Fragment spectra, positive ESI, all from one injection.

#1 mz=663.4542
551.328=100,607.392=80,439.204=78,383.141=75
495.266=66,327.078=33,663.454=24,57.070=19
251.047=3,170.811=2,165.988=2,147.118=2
Losses from the precursor: C4H8 to 607.392. Ranked ion formulas (unconfirmed): C42H64O4P+ (score 0.63, explains 93%). If right, neutral C42H63O4P, [M+H]+. Under C42H64O4P+: assigned ions: 607.392 C38H56O4P+, 551.328 C34H48O4P+, 495.266 C30H40O4P+, 439.204 C26H32O4P+, 383.141 C22H24O4P+, 327.078 C18H16O4P+, 57.070 C4H9+. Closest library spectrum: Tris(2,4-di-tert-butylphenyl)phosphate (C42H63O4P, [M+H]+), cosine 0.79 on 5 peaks; too weak to name it. RT 22.2 min.

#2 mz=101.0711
59.061=100 [C2H7N2+ (loss of C2H2O)],56.965=18,79.018=17,59.931=17
70.013=7,60.045=6 [C2H6NO+ (loss of C2H3N)],89.002=4,88.023=4
Ion C4H9N2O+, likely [M+H]+ of C4H8N2O; structure open. RT 22.2 min.

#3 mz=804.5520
621.485=100,146.982=87 [C2H5NaO4P+],86.097=71 [C5H12N+],745.478=62 [C41H71NaO8P+ (loss of C3H9N)]
804.551=37 [C44H80NNaO8P+ precursor],184.074=27,71.086=12 [C5H11+],57.070=10 [C4H9+]
81.070=9 [C6H9+],91.055=9 [C7H7+],71.073=8,85.101=8 [C6H13+]
95.086=8 [C7H11+],83.086=7 [C6H11+],67.054=6 [C5H7+],179.061=6
792.609=5,69.070=5 [C5H9+]
Tentatively the lipid PC 36:4 (C44H80NO8P, [M+Na]+). RT 22.3 min.

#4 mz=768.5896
184.073=100 [C5H15NO4P+],86.097=23 [C5H12N+],146.982=11,709.504=9
585.484=5,125.000=5 [C2H6O4P+],57.070=5 [C4H9+],71.086=3
627.533=3,69.070=3,60.081=2,95.085=2
83.086=2
Best ion formula, uncertain: C44H83NO7P+. Likely class: Glycerophospholipids. RT 22.3 min.

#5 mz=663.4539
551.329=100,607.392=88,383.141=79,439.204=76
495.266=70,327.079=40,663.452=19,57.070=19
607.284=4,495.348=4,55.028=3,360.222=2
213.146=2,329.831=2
Losses from the precursor: C4H8 to 607.392. Ranked ion formulas (unconfirmed): C42H64O4P+ (score 0.71, explains 90%). If right, neutral C42H63O4P, [M+H]+. Under C42H64O4P+: assigned ions: 607.392 C38H56O4P+, 551.329 C34H48O4P+, 495.266 C30H40O4P+, 439.204 C26H32O4P+, 383.141 C22H24O4P+, 327.079 C18H16O4P+, 57.070 C4H9+. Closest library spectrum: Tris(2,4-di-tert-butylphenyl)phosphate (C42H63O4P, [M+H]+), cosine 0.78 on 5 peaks; too weak to name it. RT 22.3 min.

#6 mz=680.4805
607.392=100 [C38H56O4P+ (loss of C4H11N)],439.206=90,663.454=72 [C42H64O4P+ (loss of NH3)],495.265=58 [C30H40O4P+]
551.327=50,383.141=42 [C22H24O4P+],57.070=11 [C4H9+ from *C(C)(C)C],327.079=11 [C18H16O4P+]
Likely Tris(2,4-di-tert-butylphenyl)phosphate, CC(C)(C)c1ccc(OP(=O)(Oc2ccc(C(C)(C)C)cc2C(C)(C)C)Oc2ccc(C(C)(C)C)cc2C(C)(C)C)c(C(C)(C)C)c1 (C42H63O4P, [M+NH4]+). Likely class: Organic phosphoric acids and derivatives. RT 22.3 min.
Structure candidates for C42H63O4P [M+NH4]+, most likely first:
  0.84 Tris(2,4-di-tert-butylphenyl)phosphate, CC(C)(C)c1ccc(OP(=O)(Oc2ccc(C(C)(C)C)cc2C(C)(C)C)Oc2ccc(C(C)(C)C)cc2C(C)(C)C)c(C(C)(C)C)c1
  0.16 none of these

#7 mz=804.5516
621.484=100,146.982=89 [C2H5NaO4P+],86.096=76 [C5H12N+],745.478=66 [C41H71NaO8P+ (loss of C3H9N)]
804.551=50 [C44H80NNaO8P+ precursor],184.074=22,57.070=14 [C4H9+],71.086=12 [C5H11+]
95.086=11 [C7H11+],81.070=10 [C6H9+],91.055=10 [C7H7+],67.054=9 [C5H7+]
71.073=9,313.276=6,547.116=6,693.697=6
69.051=6,70.029=5 [C3H4NO+],526.317=5
Tentatively the lipid PC 36:4 (C44H80NO8P, [M+Na]+). RT 22.3 min.

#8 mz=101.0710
59.061=100 [C2H7N2+ (loss of C2H2O)],79.018=19,56.965=18,59.931=15
70.013=8,60.045=4 [C2H6NO+ (loss of C2H3N)],101.072=4 [C4H9N2O+ precursor]
Ion C4H9N2O+, likely [M+H]+ of C4H8N2O; structure open. RT 22.4 min.

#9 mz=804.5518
621.486=100,146.982=79 [C2H5NaO4P+],86.097=72 [C5H12N+],745.478=63 [C41H71NaO8P+ (loss of C3H9N)]
804.549=44 [C44H80NNaO8P+ precursor],184.073=17,57.070=13 [C4H9+],95.086=12 [C7H11+]
81.070=9 [C6H9+],85.101=8 [C6H13+],71.085=8 [C5H11+],303.922=7
91.055=7 [C7H7+],67.054=6 [C5H7+],494.182=6,71.073=5
325.900=5
Tentatively the lipid PC 36:4 (C44H80NO8P, [M+Na]+). RT 22.4 min.

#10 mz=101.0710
59.061=100 [C2H7N2+ (loss of C2H2O)],56.965=22,59.930=18,79.018=10
70.013=8,101.071=6 [C4H9N2O+ precursor]
Ion C4H9N2O+, likely [M+H]+ of C4H8N2O; structure open. RT 22.5 min.

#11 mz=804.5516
621.487=100,146.982=98 [C2H5NaO4P+],745.478=74 [C41H71NaO8P+ (loss of C3H9N)],86.097=72 [C5H12N+]
804.555=44 [C44H80NNaO8P+ precursor],184.073=20,57.070=14 [C4H9+],71.085=13 [C5H11+]
91.054=12 [C7H7+],67.055=8 [C5H7+],621.380=8,81.070=8 [C6H9+]
71.073=8,95.086=7 [C7H11+],83.086=7 [C6H11+],119.086=7 [C9H11+]
109.101=6 [C8H13+],85.101=6 [C6H13+],79.054=5 [C6H7+],649.167=5
93.123=5,126.831=5,154.832=4
Tentatively the lipid PC 36:4 (C44H80NO8P, [M+Na]+). RT 22.5 min.

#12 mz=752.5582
361.274=100 [C23H37O3+],392.293=63 [C20H43NO4P+],67.054=18 [C5H7+],81.070=15 [C6H9+]
93.070=14 [C7H9+],95.085=13 [C7H11+],294.315=13 [C20H40N+],611.539=12 [C41H71O3+]
79.054=12 [C6H7+],121.101=12 [C9H13+],119.086=12 [C9H11+],105.070=11 [C8H9+]
107.085=10 [C8H11+],203.178=10,91.054=10 [C7H7+],131.086=9 [C10H11+]
146.982=8,69.070=8 [C5H9+],55.055=8 [C4H7+],97.065=7 [C6H9O+]
117.070=7 [C9H9+],86.096=7 [C5H12N+],57.070=7 [C4H9+],269.226=7 [C20H29+]
368.953=7,129.070=6 [C10H9+],641.954=6
Ion C43H79NO7P+, likely [M+H]+ of C43H78NO7P; structure open. Likely class: Glycerophospholipids. RT 22.5 min.

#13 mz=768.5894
184.073=100 [C5H15NO4P+],86.097=17 [C5H12N+],627.535=10 [C41H71O4+],146.982=7
125.000=5 [C2H6O4P+],341.305=4 [C21H41O3+],709.505=4,57.070=3
60.081=3,71.086=3,95.086=2
Best ion formula, uncertain: C44H83NO7P+. Likely class: Glycerophospholipids. RT 22.5 min.

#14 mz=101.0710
59.061=100 [C2H7N2+ (loss of C2H2O)],56.965=21,59.931=19,79.018=15
60.045=7 [C2H6NO+ (loss of C2H3N)],70.013=4,101.071=4 [C4H9N2O+ precursor]
Ion C4H9N2O+, likely [M+H]+ of C4H8N2O; structure open. RT 22.5 min.

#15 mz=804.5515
621.487=100,146.982=79 [C2H5NaO4P+],86.097=65 [C5H12N+],745.479=65 [C41H71NaO8P+ (loss of C3H9N)]
804.553=42 [C44H80NNaO8P+ precursor],184.073=17,95.085=9 [C7H11+],71.073=9
91.054=9 [C7H7+],71.085=8 [C5H11+],105.070=7 [C8H9+],57.070=6 [C4H9+]
81.070=6 [C6H9+],67.054=6 [C5H7+],119.085=5 [C9H11+],79.054=5 [C6H7+]
303.928=5,143.918=5,745.336=5,69.070=4 [C5H9+]
243.157=4 [C11H24NaO4+],265.931=4
Tentatively the lipid PC 36:4 (C44H80NO8P, [M+Na]+). RT 22.6 min.

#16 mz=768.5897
184.073=100 [C5H15NO4P+],86.097=16 [C5H12N+],627.536=15 [C41H71O4+],341.305=6 [C21H41O3+]
146.982=6,125.000=5 [C2H6O4P+],768.579=5,57.070=4 [C4H9+]
71.086=3,709.497=3,60.081=3,95.086=3
81.070=3,69.070=2,585.481=2,85.101=2
67.054=2
Best ion formula, uncertain: C44H83NO7P+. Likely class: Glycerophospholipids. RT 22.6 min.

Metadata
Acquired on: Q Exactive HF
Preparation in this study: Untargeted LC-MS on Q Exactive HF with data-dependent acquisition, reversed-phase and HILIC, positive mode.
Run details: run type: pooled QC; method: reversed-phase LC, positive mode, DDA
Title: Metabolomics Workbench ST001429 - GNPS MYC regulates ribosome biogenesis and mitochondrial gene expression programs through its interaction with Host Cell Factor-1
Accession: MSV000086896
